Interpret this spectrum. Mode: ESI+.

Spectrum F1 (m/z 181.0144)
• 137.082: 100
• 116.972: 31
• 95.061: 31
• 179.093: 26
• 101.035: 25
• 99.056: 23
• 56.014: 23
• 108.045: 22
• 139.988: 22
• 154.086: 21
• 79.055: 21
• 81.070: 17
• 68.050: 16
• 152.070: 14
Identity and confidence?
Reads as inorganic or metal-containing ion. This scan alone may not settle the call. RT = 5.5 min

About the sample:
Sample origin: Mus musculus
Acquired on: Q Exactive Plus
Study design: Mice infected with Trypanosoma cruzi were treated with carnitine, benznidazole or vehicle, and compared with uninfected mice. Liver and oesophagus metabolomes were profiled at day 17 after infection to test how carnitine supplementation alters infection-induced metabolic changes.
Strain: C3H/HeJ
Material: liver
Health: healthy
Time: 17 days after infection
Treatment: uninfected, no treatment
Method: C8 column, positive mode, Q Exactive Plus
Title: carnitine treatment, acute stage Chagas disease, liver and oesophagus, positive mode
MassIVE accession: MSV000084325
